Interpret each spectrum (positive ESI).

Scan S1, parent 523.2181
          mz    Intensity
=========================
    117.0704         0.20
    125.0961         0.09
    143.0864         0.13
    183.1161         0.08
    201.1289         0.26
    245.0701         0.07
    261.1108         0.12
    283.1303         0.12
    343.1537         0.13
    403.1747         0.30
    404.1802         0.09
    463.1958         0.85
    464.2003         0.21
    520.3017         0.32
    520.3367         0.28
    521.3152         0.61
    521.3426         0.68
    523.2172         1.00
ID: C24H36NaO11+; most likely C24H36O11 as [M+Na]+. No structure assigned. Retention 300 s.
Peak formulas, by exact mass: 523.2172: C24H36NaO11+ precursor | 463.1958: C22H32NaO9+ (C2H4O2 lost) | 343.1537: C18H24NaO5+ | 201.1289: C14H17O+ | 143.0864: C11H11+ | 125.0961: C8H13O+ | 117.0704: C9H9+

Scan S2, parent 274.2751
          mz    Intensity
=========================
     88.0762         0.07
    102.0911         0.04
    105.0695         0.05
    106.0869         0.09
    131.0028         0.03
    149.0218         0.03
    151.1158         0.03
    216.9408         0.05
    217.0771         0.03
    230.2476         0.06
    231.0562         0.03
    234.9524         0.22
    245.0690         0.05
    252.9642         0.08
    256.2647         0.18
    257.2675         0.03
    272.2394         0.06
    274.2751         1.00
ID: Best ion formula, uncertain: C16H36NO2+. Retention 314 s.

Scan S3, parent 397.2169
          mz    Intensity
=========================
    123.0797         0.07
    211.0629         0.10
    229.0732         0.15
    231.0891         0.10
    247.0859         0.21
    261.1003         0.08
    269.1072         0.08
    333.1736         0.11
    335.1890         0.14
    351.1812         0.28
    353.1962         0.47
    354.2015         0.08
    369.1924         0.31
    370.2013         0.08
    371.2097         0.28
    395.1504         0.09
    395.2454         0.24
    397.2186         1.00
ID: No confident match or formula. Retention 353 s.

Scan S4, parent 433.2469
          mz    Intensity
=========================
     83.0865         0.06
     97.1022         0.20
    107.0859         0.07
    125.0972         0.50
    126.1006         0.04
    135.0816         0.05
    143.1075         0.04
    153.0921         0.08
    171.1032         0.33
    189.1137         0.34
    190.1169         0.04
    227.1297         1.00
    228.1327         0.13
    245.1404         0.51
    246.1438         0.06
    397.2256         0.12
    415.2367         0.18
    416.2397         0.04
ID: Likely magnesium adduct ion: MgC18H39N3O5S+. Retention 291 s.

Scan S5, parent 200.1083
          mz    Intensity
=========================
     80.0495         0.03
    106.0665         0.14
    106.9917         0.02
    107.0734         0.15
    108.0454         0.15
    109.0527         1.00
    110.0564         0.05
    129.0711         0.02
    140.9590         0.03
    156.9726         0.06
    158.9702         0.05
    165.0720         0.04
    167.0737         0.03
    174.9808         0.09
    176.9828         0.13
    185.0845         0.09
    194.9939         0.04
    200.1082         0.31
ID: Tentatively 3-(4-methylanilino)phenol, Cc1ccc(Nc2cccc(O)c2)cc1 or a related isomer (C13H13NO, [M+H]+). Likely class: Benzene and substituted derivatives. Retention 303 s.
Peak formulas, by exact mass: 200.1082: C13H14NO+ precursor | 108.0454: C6H6NO+ (C7H8 lost) | 106.0665: C7H8N+ (C6H6O lost)

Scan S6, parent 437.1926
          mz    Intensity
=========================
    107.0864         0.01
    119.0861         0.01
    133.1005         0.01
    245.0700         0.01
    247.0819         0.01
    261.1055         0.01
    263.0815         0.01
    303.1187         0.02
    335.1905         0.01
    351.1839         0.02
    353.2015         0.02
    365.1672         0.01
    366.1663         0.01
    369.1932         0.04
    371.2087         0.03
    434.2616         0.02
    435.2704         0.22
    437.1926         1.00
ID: Best ion formula, uncertain: C24H30NaO6+. This scan alone may not settle the call. Retention 346 s.

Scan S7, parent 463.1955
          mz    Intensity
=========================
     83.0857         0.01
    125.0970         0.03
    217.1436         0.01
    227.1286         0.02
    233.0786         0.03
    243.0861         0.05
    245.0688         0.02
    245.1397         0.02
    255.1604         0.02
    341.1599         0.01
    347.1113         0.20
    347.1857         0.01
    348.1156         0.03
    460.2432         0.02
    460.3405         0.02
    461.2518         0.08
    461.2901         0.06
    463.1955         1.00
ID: C22H32NaO9+; most likely C22H32O9 as [M+Na]+. No structure assigned. This scan alone may not settle the call. Retention 320 s.
Peak formulas, by exact mass: 463.1955: C22H32NaO9+ precursor | 347.1113: C16H20NaO7+ | 255.1604: C14H23O4+ | 245.1397: C12H21O5+ | 245.0688: C10H13O7+ | 227.1286: C12H19O4+ | 217.1436: C11H21O4+ | 125.0970: C8H13O+ | 83.0857: C6H11+

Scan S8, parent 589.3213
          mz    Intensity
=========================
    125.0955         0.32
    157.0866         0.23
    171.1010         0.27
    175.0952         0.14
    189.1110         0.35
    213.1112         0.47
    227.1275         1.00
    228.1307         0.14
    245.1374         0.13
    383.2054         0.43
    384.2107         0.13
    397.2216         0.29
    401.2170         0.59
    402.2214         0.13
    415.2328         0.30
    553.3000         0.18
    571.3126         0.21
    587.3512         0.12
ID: Best ion formula, uncertain: C29H49O12+. Retention 337 s.
Peak formulas, by exact mass: 571.3126: C29H47O11+ (H2O lost) | 553.3000: C29H45O10+ (2 H2O lost) | 415.2328: C21H35O8+ | 401.2170: C20H33O8+ | 397.2216: C21H33O7+ | 383.2054: C20H31O7+ | 245.1374: C12H21O5+ | 227.1275: C12H19O4+ | 213.1112: C11H17O4+ | 189.1110: C9H17O4+ | 175.0952: C8H15O4+ | 171.1010: C9H15O3+ | 157.0866: C8H13O3+ | 125.0955: C8H13O+

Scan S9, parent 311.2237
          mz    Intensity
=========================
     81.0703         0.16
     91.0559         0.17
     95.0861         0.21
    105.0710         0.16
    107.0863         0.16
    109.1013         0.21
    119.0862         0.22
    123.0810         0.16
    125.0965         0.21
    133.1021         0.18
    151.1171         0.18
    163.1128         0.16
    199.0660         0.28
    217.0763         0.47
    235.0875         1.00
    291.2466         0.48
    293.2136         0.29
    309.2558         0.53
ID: Best ion formula, uncertain: C18H31O4+. Much of the strong signal is not assigned to this ion. Retention 295 s.

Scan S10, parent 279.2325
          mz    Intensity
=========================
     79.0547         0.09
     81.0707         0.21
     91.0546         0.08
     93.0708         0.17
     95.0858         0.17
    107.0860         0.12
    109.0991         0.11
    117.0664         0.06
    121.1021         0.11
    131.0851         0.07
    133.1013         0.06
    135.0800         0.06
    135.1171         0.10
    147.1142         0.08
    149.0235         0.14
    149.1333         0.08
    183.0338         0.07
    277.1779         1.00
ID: Best ion formula, uncertain: C18H31O2+. Much of the strong signal is not assigned to this ion. Retention 325 s.

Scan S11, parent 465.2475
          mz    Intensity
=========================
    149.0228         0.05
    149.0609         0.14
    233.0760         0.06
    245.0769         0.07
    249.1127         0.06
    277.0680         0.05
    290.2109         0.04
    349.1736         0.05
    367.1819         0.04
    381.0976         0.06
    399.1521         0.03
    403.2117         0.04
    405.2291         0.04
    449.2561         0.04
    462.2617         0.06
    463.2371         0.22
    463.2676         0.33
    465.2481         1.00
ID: Neutral losses: C2H4O2 to 405.2291. Retention 308 s.

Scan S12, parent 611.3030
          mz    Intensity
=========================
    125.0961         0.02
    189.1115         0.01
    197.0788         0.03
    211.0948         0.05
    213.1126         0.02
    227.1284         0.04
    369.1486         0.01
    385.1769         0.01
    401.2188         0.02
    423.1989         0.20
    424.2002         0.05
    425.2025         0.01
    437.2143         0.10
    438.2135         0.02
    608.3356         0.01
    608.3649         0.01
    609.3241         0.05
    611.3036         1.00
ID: Best ion formula, uncertain: C29H48NaO12+. Retention 335 s.
Peak formulas, by exact mass: 611.3036: C29H48NaO12+ precursor | 369.1486: C16H26NaO8+ | 197.0788: C8H14NaO4+ | 189.1115: C9H17O4+ | 125.0961: C8H13O+

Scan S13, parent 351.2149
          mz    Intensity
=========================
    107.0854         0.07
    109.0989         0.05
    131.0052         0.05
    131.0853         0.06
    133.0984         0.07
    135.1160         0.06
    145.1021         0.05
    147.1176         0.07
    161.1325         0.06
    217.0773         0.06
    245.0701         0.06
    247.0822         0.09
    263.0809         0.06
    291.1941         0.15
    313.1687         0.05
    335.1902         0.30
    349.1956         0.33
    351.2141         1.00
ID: Best ion formula, uncertain: C20H31O5+. This scan alone may not settle the call. Retention 327 s.

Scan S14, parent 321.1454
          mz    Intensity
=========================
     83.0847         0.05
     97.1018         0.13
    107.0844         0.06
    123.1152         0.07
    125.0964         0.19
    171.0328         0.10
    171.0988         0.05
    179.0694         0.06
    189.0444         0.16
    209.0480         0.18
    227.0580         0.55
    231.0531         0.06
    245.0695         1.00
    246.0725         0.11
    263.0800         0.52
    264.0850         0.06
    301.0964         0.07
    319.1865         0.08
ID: Fragments with one fitting formula: 97.1018 C7H13+, 83.0847 C6H11+. Tentative formulas, best first: C16H21N2O5+ 0.30. Retention 346 s.

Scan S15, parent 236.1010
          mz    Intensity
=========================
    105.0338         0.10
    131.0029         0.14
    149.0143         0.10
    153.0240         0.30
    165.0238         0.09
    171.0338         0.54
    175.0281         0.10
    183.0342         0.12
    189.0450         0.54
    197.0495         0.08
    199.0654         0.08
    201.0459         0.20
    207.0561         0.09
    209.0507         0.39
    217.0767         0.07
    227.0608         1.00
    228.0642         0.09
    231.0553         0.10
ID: Likely calcium adduct ion: CaC8H22NO2S+. Retention 292 s.

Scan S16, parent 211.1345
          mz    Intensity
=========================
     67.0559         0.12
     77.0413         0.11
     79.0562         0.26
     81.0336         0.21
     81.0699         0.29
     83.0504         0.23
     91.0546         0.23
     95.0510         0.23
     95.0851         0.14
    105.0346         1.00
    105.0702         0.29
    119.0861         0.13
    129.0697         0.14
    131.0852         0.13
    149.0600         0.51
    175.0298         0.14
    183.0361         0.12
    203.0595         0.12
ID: Best ion formula, uncertain: C12H19O3+. This scan alone may not settle the call. Retention 297 s.
Peak formulas, by exact mass: 149.0600: C9H9O2+ (C3H10O lost) | 131.0852: C10H11+ (C2H8O3 lost) | 129.0697: C10H9+ (C2H10O3 lost) | 119.0861: C9H11+ (C3H8O3 lost) | 105.0702: C8H9+ | 105.0346: C7H5O+ | 95.0851: C7H11+ | 95.0510: C6H7O+ | 91.0546: C7H7+ | 83.0504: C5H7O+ | 81.0699: C6H9+ | 81.0336: C5H5O+ | 79.0562: C6H7+ | 67.0559: C5H7+

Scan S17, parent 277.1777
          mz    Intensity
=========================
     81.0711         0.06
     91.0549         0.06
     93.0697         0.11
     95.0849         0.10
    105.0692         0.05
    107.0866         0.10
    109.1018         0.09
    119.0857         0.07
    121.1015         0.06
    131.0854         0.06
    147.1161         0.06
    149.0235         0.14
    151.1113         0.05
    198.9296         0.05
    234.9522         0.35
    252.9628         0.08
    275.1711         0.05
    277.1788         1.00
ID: Fragments with one fitting formula: 107.0866 C8H11+, 81.0711 C6H9+. Retention 322 s.

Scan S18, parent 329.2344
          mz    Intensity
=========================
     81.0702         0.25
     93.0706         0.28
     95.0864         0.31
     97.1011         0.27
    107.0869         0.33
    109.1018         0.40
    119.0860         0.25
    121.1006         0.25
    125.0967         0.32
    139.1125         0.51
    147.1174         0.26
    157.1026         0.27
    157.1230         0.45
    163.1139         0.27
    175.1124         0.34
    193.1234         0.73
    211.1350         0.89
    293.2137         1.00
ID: C18H33O5+; most likely C18H32O5 as [M+H]+. No structure assigned. Retention 296 s.
Peak formulas, by exact mass: 293.2137: C18H29O3+ (2 H2O lost) | 211.1350: C12H19O3+ | 175.1124: C12H15O+ | 163.1139: C11H15O+ | 157.1230: C9H17O2+ | 157.1026: C12H13+ | 147.1174: C11H15+ | 139.1125: C9H15O+ | 125.0967: C8H13O+ | 121.1006: C9H13+ | 119.0860: C9H11+ | 109.1018: C8H13+ | 107.0869: C8H11+ | 97.1011: C7H13+ | 95.0864: C7H11+ | 93.0706: C7H9+ | 81.0702: C6H9+

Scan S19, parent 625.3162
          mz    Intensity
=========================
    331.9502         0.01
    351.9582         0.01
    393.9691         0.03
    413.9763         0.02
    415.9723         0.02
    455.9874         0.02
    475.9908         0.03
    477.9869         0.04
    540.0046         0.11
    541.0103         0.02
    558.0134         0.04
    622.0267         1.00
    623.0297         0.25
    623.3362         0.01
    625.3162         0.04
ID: Best ion formula, uncertain: C30H50NaO12+. Another ion of the same compound would help confirm this. Much of the strong signal is not assigned to this ion. Retention 350 s.

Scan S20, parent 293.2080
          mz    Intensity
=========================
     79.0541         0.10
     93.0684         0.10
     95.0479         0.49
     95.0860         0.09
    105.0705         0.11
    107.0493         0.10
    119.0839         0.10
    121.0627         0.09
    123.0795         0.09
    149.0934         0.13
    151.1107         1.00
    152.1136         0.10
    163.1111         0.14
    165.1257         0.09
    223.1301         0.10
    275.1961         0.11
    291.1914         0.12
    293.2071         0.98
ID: Neutral losses: H2O to 275.1961. Tentative formulas, best first: C13H29N2O5+ 0.25. Retention 372 s.

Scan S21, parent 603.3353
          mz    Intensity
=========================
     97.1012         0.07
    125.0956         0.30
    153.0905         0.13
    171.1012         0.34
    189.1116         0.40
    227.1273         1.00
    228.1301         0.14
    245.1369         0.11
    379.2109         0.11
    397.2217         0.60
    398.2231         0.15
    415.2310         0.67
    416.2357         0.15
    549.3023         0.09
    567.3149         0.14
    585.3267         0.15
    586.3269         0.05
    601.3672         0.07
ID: Best ion formula, uncertain: C30H51O12+. Retention 347 s.
Peak formulas, by exact mass: 585.3267: C30H49O11+ (H2O lost) | 567.3149: C30H47O10+ (2 H2O lost) | 549.3023: C30H45O9+ (3 H2O lost) | 415.2310: C21H35O8+ | 397.2217: C21H33O7+ | 379.2109: C21H31O6+ | 245.1369: C12H21O5+ | 227.1273: C12H19O4+ | 189.1116: C9H17O4+ | 171.1012: C9H15O3+ | 153.0905: C9H13O2+ | 125.0956: C8H13O+ | 97.1012: C7H13+

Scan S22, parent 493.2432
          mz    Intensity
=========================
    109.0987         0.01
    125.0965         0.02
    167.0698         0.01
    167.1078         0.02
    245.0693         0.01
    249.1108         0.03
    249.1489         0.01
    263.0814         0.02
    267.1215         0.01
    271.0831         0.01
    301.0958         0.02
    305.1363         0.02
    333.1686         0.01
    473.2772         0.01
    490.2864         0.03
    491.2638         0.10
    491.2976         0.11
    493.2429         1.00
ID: Best ion formula, uncertain: C24H38NaO9+. Another ion of the same compound would help confirm this. Retention 315 s.

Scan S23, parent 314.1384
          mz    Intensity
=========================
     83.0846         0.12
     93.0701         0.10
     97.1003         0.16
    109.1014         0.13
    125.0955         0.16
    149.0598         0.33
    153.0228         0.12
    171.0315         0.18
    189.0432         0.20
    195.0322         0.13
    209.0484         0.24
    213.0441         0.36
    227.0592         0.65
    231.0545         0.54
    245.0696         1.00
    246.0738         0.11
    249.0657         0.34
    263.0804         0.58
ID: [M+H]+ of C18H19NO4, probably Coumarin 314, CCOC(=O)c1cc2cc3c4c(c2oc1=O)CCCN4CCC3. This scan alone may not settle the call. Retention 336 s.
Candidates for C18H19NO4 [M+H]+, with the chance of each: Coumarin 314, CCOC(=O)c1cc2cc3c4c(c2oc1=O)CCCN4CCC3 77% | not listed 23%
Peak formulas, by exact mass: 149.0598: C9H9O2+ | 125.0955: C8H13O+ | 109.1014: C8H13+ | 97.1003: C7H13+ | 93.0701: C7H9+ | 83.0846: C6H11+

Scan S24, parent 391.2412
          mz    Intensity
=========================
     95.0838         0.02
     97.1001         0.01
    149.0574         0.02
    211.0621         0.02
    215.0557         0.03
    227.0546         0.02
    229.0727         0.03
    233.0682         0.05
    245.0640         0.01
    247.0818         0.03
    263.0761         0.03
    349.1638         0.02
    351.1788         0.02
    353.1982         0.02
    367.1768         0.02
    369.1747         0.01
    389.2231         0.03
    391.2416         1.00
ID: Best ion formula, uncertain: C21H36NaO5+. Another ion of the same compound would help confirm this. Retention 374 s.

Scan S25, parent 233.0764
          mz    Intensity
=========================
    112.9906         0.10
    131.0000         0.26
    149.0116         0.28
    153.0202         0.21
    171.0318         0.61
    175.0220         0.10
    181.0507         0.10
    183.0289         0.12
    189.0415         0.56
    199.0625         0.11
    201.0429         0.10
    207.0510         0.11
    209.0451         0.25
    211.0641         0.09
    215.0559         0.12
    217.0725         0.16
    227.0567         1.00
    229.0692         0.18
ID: Likely calcium adduct ion: CaC8H19NO2S+. Retention 368 s.

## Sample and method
Source: Homo sapiens
Instrument: impact
Method: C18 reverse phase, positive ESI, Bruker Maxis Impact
Clinical group: healthy
Extract: methanol-water (1:1)
Material: feces
Dataset: SEED Grants - - Fecal
